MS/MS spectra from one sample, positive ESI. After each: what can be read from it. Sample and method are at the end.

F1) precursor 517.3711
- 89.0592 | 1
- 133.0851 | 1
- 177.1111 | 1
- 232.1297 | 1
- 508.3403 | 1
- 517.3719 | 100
Peaks explained: 177.1111 C8H17O4+, 133.0851 C6H13O3+, 89.0592 C4H9O2+. Likely Dodecylheptaglycol, CCCCCCCCCCCCOCCOCCOCCOCCOCCOCCOCCO or a close isomer (C26H54O8, [M+Na]+). Confidence 0.70. Retention 6.4 min.
Chance of each structure for C26H54O8 [M+Na]+: Dodecylheptaglycol, CCCCCCCCCCCCOCCOCCOCCOCCOCCOCCOCCO, p=0.70 | something else, p=0.30

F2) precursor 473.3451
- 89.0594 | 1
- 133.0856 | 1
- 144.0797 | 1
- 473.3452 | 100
Ion C24H50NaO7+, likely [M+Na]+ of C24H50O7; structure open. This scan alone may not settle the call. Confidence 0.77. Retention 6.4 min.
Chance of each structure for C24H50O7 [M+Na]+: Hexaethylene glycol monododecyl ether, CCCCCCCCCCCCOCCOCCOCCOCCOCCOCCO, p=0.33 | something else, p=0.67

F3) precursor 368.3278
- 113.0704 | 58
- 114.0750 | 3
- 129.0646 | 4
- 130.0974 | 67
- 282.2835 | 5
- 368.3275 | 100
Tentative composition C21H42N3O2+. This ion alone may not settle the call. Confidence 0.56. Retention 6.5 min.

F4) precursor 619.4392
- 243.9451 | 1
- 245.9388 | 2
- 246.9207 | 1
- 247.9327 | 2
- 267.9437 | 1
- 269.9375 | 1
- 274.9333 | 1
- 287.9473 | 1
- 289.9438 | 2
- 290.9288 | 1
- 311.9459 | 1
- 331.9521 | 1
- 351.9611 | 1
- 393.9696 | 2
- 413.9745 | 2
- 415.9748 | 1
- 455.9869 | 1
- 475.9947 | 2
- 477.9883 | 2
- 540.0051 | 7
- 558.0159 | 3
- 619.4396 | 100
Tentative composition C31H64NaO10+. This ion alone may not settle the call. Retention 6.5 min.

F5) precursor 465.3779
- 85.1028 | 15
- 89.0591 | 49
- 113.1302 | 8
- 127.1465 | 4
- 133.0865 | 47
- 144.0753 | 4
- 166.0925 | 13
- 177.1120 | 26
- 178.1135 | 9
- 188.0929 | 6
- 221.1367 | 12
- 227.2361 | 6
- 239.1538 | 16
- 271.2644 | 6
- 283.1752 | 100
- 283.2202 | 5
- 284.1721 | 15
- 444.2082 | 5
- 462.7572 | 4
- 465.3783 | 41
Ion C25H53O7+, likely [M+H]+ of C25H52O7; structure open. This scan alone may not settle the call. Confidence 0.74. Retention 6.6 min.
Chance of each structure for C25H52O7 [M+H]+: CCCCCCCCCCCCCOCCOCCOCCOCCOCCOCCO, p=0.22 | CC(C)CCCCCCCCCCOCCOCCOCCOCCOCCOCCO, p=0.04 | something else, p=0.74

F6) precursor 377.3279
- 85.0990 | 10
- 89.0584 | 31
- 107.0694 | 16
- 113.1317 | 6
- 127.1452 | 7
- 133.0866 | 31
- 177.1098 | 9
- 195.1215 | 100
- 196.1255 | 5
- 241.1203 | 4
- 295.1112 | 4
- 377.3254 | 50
Tentative composition C21H45O5+. This scan alone may not settle the call. Confidence 0.65. Retention 6.6 min.
Chance of each structure for C21H44O5 [M+H]+: 2-[2-[2-(2-tridecoxyethoxy)ethoxy]ethoxy]ethanol, CCCCCCCCCCCCCOCCOCCOCCOCCO, p=0.21 | something else, p=0.79

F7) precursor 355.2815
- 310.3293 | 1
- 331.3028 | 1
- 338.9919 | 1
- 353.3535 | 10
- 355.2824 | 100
Ion formula C19H40NaO4+; adduct and structure open. This ion alone may not settle the call. Retention 6.6 min.

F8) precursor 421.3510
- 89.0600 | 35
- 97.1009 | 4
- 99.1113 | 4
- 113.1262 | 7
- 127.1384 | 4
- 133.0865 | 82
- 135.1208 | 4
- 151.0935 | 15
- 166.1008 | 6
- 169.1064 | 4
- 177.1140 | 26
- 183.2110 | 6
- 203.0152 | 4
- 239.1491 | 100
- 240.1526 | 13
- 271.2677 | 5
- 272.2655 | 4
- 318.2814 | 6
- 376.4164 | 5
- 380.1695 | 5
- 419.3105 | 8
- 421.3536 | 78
Ion C23H49O6+, likely [M+H]+ of C23H48O6; structure open. This scan alone may not settle the call. Confidence 0.78. Retention 6.6 min.
Chance of each structure for C23H48O6 [M+H]+: 2-[2-[2-[2-(2-tridecoxyethoxy)ethoxy]ethoxy]ethoxy]ethanol, CCCCCCCCCCCCCOCCOCCOCCOCCOCCO, p=0.34 | CCCCCCCOCCOCCOCCOCCOCCOCCCCCC, p=0.03 | CCCCCCCCOCCOCCOCCOCCOCCOCCCCC, p=0.03 | CCCCCCCCC(CCCC)OCCOCCOCCOCCOCCO, p=0.03 | something else, p=0.57

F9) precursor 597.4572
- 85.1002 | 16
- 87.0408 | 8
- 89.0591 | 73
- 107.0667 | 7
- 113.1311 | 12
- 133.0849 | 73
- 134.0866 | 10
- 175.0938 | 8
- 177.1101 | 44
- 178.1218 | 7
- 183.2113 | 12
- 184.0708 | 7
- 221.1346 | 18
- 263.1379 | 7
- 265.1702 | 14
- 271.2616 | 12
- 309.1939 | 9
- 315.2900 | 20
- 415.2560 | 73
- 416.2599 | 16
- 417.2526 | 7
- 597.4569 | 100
Assigned ions: 315.2900 C19H39O3+, 133.0849 C6H13O3+, 89.0591 C4H9O2+, 85.1002 C6H13+. Ion C31H65O10+, likely [M+H]+ of C31H64O10; structure open. Retention 6.6 min.

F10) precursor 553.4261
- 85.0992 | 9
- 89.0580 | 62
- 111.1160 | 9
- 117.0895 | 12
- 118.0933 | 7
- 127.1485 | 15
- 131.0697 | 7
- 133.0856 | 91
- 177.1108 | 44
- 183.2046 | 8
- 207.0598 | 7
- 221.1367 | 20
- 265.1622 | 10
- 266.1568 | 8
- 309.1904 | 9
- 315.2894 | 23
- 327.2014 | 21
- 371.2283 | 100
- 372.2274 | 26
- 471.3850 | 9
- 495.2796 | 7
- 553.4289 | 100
Small ions: 133.0856 C6H13O3+, 127.1485 C9H19+, 111.1160 C8H15+. Retention 6.7 min.

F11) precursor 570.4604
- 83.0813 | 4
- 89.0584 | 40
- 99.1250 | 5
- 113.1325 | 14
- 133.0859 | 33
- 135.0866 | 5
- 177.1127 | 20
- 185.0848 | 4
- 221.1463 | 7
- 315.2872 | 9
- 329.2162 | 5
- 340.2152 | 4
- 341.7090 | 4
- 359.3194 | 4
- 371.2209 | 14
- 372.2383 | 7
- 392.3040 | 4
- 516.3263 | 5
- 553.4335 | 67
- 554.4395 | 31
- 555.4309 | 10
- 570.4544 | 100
Ion formula C29H64NO9+; adduct and structure open. This scan alone may not settle the call. Retention 6.7 min.

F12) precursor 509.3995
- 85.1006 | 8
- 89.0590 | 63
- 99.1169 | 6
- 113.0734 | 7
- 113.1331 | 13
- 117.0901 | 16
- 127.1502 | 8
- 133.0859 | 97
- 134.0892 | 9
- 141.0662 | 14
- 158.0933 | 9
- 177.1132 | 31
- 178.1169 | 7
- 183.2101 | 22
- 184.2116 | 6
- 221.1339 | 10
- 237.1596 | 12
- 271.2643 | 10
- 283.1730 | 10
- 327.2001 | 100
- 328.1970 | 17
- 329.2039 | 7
Small ions: 133.0859 C6H13O3+, 99.1169 C7H15+, 89.0590 C4H9O2+, 85.1006 C6H13+. Retention 6.7 min.

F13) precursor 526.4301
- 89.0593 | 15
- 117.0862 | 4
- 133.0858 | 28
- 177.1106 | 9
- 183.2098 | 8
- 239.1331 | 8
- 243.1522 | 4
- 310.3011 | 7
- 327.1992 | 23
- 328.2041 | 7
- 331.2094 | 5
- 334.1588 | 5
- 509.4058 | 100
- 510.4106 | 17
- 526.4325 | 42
Ion C27H60NO8+, likely [M+NH4]+ of C27H56O8; structure open. Class: Organooxygen compounds. This scan alone may not settle the call. Confidence 0.85. Retention 6.7 min.

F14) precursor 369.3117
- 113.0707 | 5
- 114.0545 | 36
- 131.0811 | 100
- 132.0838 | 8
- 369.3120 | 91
Peaks explained: 131.0811 C5H11N2O2+, 114.0545 C5H8NO2+, 113.0707 C5H9N2O+. Ion C21H41N2O3+, likely [M+H]+ of C21H40N2O3; structure open. Confidence 0.79. Retention 6.7 min.
Chance of each structure for C21H40N2O3 [M+H]+: CCCCCCCCCCCCCCCC(=O)NCCN1CCOC1=O (in silico), p=0.19 | something else, p=0.81

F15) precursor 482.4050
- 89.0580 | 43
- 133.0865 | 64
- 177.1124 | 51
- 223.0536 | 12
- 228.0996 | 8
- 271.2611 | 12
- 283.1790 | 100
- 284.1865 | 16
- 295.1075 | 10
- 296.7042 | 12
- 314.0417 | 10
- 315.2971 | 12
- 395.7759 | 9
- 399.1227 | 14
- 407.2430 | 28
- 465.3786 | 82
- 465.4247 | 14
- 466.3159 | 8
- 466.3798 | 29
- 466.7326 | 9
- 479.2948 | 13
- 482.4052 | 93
Ion formula C25H56NO7+; adduct and structure open. This scan alone may not settle the call. Retention 6.7 min.

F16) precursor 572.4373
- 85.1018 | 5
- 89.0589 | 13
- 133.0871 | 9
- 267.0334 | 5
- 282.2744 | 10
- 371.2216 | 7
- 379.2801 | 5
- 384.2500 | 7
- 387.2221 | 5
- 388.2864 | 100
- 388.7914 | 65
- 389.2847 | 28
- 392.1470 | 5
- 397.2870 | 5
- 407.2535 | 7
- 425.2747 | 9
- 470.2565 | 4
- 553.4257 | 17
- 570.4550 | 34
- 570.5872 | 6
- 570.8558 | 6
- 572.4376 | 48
Tentative composition C28H62NO10+. The call may need more than this one scan. Some main peaks are unassigned, so the spectrum may be mixed. Retention 6.7 min.

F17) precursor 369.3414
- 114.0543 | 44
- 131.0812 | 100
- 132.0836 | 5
Small ions: 131.0812 C5H11N2O2+, 114.0543 C5H8NO2+. Retention 6.8 min.

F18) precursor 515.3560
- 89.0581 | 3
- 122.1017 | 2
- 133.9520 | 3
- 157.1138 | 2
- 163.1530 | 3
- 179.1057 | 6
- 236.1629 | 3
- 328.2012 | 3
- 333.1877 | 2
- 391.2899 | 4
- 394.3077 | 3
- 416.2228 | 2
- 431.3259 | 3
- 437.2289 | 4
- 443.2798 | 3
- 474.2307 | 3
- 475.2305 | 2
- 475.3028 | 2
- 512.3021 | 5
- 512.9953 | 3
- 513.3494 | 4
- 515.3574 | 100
Tentative composition C26H52NaO8+. This scan alone may not settle the call. Retention 6.8 min.

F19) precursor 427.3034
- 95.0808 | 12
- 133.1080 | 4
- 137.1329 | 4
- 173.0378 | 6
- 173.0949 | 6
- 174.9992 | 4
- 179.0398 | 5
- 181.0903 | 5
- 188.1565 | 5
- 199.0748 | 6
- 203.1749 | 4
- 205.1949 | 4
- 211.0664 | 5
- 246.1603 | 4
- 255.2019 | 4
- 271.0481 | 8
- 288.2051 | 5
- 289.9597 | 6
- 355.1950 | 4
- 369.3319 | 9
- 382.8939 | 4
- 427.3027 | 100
Tentative composition C22H44NaO6+. This ion alone may not settle the call. Retention 6.8 min.

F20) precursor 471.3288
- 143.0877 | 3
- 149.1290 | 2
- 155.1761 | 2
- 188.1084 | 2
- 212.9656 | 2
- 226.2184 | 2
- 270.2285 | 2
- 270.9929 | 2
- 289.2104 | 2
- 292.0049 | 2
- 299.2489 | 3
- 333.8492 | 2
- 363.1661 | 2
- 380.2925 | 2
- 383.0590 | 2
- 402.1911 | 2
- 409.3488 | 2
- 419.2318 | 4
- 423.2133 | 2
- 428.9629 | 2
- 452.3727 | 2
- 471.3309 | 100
Ion formula C24H48NaO7+; adduct and structure open. This ion alone may not settle the call. Retention 6.8 min.

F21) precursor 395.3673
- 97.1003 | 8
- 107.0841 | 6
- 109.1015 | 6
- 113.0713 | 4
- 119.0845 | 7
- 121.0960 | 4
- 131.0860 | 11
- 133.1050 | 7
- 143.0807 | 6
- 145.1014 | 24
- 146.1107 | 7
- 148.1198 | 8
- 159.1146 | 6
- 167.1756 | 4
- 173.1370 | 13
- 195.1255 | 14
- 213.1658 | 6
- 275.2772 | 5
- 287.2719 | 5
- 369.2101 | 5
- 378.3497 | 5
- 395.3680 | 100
Fragment formulas: 145.1014 C11H13+, 131.0860 C10H11+. Tentative composition C29H47+. Retention 6.9 min.

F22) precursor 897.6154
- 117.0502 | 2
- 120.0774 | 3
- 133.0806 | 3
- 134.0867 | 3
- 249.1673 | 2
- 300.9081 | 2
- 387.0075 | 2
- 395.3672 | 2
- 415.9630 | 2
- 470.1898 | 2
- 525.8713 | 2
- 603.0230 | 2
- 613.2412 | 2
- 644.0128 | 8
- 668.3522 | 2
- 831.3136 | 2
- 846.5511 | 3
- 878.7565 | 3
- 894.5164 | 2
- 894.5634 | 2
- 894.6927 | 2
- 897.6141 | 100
Tentative composition C44H90NaO16+. This ion alone may not settle the call. Retention 6.9 min.
